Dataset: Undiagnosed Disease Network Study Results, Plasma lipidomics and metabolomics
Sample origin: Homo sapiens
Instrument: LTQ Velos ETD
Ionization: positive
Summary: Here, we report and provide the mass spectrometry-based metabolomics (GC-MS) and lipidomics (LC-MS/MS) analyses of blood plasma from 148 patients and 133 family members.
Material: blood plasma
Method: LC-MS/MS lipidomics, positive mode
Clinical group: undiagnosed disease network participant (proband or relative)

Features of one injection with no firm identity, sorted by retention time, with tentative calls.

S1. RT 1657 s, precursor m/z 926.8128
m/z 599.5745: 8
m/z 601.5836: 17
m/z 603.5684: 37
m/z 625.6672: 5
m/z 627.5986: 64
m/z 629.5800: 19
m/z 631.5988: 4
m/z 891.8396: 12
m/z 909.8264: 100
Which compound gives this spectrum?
Ion formula probably C59H108NO6+. A better scan would help confirm this.

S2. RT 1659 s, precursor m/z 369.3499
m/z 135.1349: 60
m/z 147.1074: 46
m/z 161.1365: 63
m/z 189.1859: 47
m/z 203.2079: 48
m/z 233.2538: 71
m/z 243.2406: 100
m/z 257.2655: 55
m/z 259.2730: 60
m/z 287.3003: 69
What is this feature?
Ion formula C27H45+; adduct and structure open. A better scan would help confirm this. Much of the strong signal is not assigned to this ion.

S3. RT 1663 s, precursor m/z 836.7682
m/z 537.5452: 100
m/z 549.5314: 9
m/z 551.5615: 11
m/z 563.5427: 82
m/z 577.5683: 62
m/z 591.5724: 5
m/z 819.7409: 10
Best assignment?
Ion formula probably C52H102NO6+. A better scan would help confirm this. Estimated probability 0.73.
Peak assignments: 563.5427 C37H71O3+; 591.5724 C39H75O3+; 819.7409 C52H99O6+ (loss of NH3)

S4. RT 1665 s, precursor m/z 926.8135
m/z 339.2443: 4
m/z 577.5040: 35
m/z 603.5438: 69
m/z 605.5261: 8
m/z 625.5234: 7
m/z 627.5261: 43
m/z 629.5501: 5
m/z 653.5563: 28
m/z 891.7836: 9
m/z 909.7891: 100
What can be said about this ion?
Ion formula C59H108NO6+; adduct and structure open. A better scan would help confirm this. Estimated probability 0.97.
Peak assignments: 577.5040 C36H67NO4+•; 629.5501 C41H73O4+; 891.7836 C59H103O5+ (loss of H2O + NH3); 909.7891 C59H105O6+ (loss of NH3)

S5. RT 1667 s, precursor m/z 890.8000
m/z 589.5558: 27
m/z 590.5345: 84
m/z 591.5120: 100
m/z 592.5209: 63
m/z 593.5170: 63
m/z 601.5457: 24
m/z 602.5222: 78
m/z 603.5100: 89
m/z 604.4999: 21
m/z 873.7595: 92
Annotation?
Ion formula probably C56H106NO6+. The selected precursor is its M+2 isotope peak.

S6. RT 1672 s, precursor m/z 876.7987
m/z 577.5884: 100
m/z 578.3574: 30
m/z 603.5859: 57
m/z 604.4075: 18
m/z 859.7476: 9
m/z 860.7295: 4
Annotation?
Ion formula probably C55H106NO6+. Much of the strong signal is not assigned to this ion.

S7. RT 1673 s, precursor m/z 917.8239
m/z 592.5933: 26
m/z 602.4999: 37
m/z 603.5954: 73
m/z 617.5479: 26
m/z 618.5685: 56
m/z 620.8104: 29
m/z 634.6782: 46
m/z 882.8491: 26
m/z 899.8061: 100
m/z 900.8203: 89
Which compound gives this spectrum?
Ion formula probably C57H109N2O6+. This ion alone may not settle the call.

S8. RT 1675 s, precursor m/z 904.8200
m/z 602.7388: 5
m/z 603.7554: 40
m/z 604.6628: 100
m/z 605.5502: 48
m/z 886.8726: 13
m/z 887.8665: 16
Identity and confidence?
Ion formula C57H108NO6+; adduct and structure open. The selected precursor is its M+2 isotope peak.
